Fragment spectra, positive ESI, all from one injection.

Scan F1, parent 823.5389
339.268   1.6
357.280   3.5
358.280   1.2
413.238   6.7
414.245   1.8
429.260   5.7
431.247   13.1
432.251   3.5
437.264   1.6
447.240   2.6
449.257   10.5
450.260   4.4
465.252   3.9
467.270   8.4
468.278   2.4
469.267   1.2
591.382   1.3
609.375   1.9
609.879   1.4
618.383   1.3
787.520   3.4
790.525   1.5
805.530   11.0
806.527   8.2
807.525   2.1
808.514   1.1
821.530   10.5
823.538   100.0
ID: Losses from the precursor: H2O to 805.530, 2 H2O to 787.520. It comes off at 5.6 min.

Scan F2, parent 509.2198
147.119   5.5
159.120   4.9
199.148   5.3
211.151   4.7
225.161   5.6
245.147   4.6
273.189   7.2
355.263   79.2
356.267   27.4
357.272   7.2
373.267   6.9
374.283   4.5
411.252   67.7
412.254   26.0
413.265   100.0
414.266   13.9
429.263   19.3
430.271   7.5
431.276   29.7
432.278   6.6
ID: Ion formula C24H38NaO8S+; adduct and structure open. This scan alone may not settle the call. It comes off at 4.5 min.

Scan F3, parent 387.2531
93.071   33.5 = C7H9+
105.071   27.4 = C8H9+
107.087   25.2 = C8H11+
109.102   21.3 = C8H13+
119.087   68.3
121.102   25.8 = C9H13+
133.102   76.0 = C10H13+
135.118   20.9 = C10H15+
143.088   23.4
145.102   44.3 = C11H13+
147.117   83.7 = C11H15+
157.101   21.6
159.116   47.0
161.132   55.9
169.101   17.8 = C13H13+
171.117   22.1 = C13H15+
173.133   24.2 = C13H17+
175.150   22.9 = C13H19+
183.118   17.8 = C14H15+
185.132   19.6
187.149   20.1 = C14H19+
193.123   20.8 = C12H17O2+
199.148   33.3
207.138   26.8 = C13H19O2+
211.148   44.2 = C16H19+
213.164   31.5 = C16H21+
229.161   17.5 = C16H21O+
231.174   26.9 = C16H23O+
247.170   30.0 = C16H23O2+
259.169   25.5 = C17H23O2+
261.184   49.1
353.253   28.3
355.265   100.0
369.197   28.9
371.257   21.0
373.273   29.9
ID: Best ion formula, uncertain: C24H35O4+. It comes off at 4.7 min.

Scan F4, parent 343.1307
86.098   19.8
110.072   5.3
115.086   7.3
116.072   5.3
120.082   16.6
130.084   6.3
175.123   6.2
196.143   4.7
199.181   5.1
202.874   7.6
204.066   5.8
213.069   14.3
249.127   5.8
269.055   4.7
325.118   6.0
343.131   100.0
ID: Small ions: 120.082 C8H10N+, 116.072 C5H10NO2+, 115.086 C5H11N2O+, 86.098 C5H12N+. Tentative formulas, best first: C13H24N2NaO5S+ 0.13. It comes off at 2.8 min.

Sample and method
Species: Acinonyx jubatus
Instrument: maXis
Dataset: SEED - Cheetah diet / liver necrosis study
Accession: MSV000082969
